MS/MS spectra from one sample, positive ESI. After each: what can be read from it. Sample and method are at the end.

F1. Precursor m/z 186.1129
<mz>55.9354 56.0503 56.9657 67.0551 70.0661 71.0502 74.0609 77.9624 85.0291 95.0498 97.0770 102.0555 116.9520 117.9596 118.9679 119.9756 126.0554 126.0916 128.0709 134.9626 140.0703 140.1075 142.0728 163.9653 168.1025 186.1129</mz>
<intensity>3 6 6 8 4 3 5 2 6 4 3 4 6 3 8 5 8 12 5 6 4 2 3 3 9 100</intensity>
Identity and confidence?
Likely formula C9H15NO3 ([M+H]+, ion C9H16NO3+). tR 1.2 min.
Structure candidates for C9H15NO3 [M+H]+, most likely first: Ecgonine, CN1C2CCC1C(C(=O)O)C(O)C2, p=0.11; 6-(3-hydroxypropyl)-5-oxa-6-azaspiro[3.4]octan-7-one, O=C1CC2(CCC2)ON1CCCO, p=0.05; prima-1, O=C1C2CCN(CC2)C1(CO)CO, p=0.03; none of these, p=0.81
Peak assignments: 186.1129: precursor; 168.1025: C9H14NO2+; 140.1075: C8H14NO+; 128.0709: C6H10NO2+; 126.0916: C7H12NO+; 126.0554: C6H8NO2+; 102.0555: C4H8NO2+; 95.0498: C6H7O+; 85.0291: C4H5O2+; 74.0609: C3H8NO+; 71.0502: C4H7O+; 70.0661: C4H8N+; 67.0551: C5H7+; 56.0503: C3H6N+

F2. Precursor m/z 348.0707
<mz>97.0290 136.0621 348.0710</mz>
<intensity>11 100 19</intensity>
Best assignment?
[M+H]+ of C10H14N5O7P, probably adenosine 5'-monophosphate, Nc1ncnc2c1ncn2C1OC(COP(=O)(O)O)C(O)C1O. Likely class: Purine nucleotides. This scan alone may not settle the call. tR 1.2 min.
Structure candidates for C10H14N5O7P [M+H]+, most likely first: adenosine 5'-monophosphate, Nc1ncnc2c1ncn2C1OC(COP(=O)(O)O)C(O)C1O, p=0.73; 2'-Adenylic acid, Nc1ncnc2c1ncn2C1OC(CO)C(O)C1OP(=O)(O)O, p=0.04; 3'-AMP, Nc1ncnc2c1ncn2C1OC(CO)C(OP(=O)(O)O)C1O, p=0.03; 7-(5-O-phosphono-ribofuranosyl)-7H-purin-2-amine, N=c1nc2ncn(C3OC(COP(=O)(O)O)C(O)C3O)c2c[nH]1, p=0.03; none of these, p=0.17
Peak assignments: 348.0710: precursor; 97.0290: C5H5O2+

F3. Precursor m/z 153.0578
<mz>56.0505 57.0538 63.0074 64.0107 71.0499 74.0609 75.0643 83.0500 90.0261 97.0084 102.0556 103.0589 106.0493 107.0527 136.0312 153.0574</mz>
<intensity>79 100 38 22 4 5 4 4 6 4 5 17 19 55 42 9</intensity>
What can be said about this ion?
Losses from the precursor: NH3 to 136.0312, CH2O2 to 107.0527. tR 1.2 min.

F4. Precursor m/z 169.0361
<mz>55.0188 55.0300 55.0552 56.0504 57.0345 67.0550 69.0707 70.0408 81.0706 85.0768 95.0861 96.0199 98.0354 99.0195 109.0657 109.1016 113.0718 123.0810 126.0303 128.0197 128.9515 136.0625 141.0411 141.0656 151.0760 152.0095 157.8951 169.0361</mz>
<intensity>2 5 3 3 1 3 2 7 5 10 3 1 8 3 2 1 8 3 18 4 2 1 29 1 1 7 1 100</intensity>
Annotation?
[M+H]+ of C5H4N4O3; best candidate, uncertain: Uric acid, O=c1[nH]c(=O)c2[nH]c(O)nc2[nH]1. tR 1.3 min.
Structure candidates for C5H4N4O3 [M+H]+, most likely first: Uric acid, O=c1[nH]c(=O)c2[nH]c(O)nc2[nH]1, p=0.66; 2,4-dihydro-1H-pyrazolo[4,3-d]pyrimidine-3,5,7-trione, O=c1[nH]c(=O)c2[nH][nH]c(=O)c2[nH]1, p=0.05; none of these, p=0.29
Peak assignments: 169.0361: precursor; 141.0411: C4H5N4O2+; 126.0303: C4H4N3O2+; 99.0195: C3H3N2O2+; 98.0354: C3H4N3O+; 96.0199: C3H2N3O+; 55.0300: C2H3N2+; 55.0188: C3H3O+

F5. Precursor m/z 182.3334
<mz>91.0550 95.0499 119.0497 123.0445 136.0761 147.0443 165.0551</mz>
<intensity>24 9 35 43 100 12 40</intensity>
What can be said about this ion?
Not annotated. tR 1.5 min.

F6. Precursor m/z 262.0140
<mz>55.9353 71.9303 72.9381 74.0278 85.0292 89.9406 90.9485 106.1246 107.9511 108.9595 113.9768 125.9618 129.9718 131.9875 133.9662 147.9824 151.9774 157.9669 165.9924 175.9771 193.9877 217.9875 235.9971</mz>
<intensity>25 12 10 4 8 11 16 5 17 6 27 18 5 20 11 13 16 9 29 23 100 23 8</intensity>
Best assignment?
Likely inorganic or metal-containing ion. tR 1.7 min.

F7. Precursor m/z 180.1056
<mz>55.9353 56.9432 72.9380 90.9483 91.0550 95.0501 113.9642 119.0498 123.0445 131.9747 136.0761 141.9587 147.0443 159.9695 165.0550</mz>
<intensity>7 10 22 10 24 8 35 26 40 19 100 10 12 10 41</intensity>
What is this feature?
Not annotated. tR 1.8 min.

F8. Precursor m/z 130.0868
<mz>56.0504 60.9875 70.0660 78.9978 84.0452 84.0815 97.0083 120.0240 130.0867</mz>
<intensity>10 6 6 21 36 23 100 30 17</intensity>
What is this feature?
The ion is C6H12NO2+. Much of the strong signal is not assigned to this ion. tR 2.2 min.

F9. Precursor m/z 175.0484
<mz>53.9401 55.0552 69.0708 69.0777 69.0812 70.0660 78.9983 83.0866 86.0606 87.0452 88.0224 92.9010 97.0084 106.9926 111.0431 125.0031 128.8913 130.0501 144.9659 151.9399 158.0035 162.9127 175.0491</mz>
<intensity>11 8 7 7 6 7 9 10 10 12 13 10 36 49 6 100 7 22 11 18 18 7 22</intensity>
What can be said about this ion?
Ion formula probably C7H8N2NaO2+. Another ion of the same compound would help confirm this. Much of the strong signal is not assigned to this ion. tR 2.3 min.

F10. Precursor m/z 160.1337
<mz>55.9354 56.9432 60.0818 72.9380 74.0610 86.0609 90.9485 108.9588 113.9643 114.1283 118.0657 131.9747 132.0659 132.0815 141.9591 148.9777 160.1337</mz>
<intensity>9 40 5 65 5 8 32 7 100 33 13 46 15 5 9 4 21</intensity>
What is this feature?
The ion is C8H18NO2+. This scan alone may not settle the call. Much of the strong signal is not assigned to this ion. tR 2.4 min.

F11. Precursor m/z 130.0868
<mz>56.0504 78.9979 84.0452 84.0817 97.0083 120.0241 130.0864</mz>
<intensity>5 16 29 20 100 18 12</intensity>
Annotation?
The ion is C6H12NO2+. Much of the strong signal is not assigned to this ion. tR 2.8 min.

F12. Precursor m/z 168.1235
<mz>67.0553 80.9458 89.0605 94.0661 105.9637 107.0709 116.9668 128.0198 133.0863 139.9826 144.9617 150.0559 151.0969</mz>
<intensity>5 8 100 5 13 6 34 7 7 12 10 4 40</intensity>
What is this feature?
[M+NH4]+ of C6H14O4, probably Triethylene glycol, OCCOCCOCCO. Likely class: Organooxygen compounds. tR 3.0 min.
Structure candidates for C6H14O4 [M+NH4]+, most likely first: Triethylene glycol, OCCOCCOCCO, p=0.81; none of these, p=0.19
Peak assignments: 151.0969: C6H15O4+; 133.0863: C6H13O3+; 107.0709: C4H11O3+; 89.0605: C4H9O2+; 67.0553: C5H7+

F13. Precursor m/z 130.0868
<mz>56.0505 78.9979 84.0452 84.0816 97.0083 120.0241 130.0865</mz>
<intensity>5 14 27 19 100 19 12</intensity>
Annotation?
The ion is C6H12NO2+. Much of the strong signal is not assigned to this ion. tR 3.2 min.

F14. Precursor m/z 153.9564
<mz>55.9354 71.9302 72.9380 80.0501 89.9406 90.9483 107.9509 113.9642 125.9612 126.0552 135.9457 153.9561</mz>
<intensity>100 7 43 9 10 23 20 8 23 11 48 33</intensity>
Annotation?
Likely inorganic or metal-containing ion. tR 4.0 min.

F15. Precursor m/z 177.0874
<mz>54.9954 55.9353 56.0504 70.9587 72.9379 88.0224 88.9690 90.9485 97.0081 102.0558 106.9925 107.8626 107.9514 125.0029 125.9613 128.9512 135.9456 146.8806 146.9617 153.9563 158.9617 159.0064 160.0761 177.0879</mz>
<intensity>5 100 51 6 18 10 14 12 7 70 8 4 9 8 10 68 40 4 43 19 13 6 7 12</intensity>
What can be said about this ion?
The ion is C6H13N2O4+. Much of the strong signal is not assigned to this ion. tR 4.3 min.

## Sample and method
Organism or sample type: Mus musculus domesticus
Instrument: Q Exactive
Material: serum
Study: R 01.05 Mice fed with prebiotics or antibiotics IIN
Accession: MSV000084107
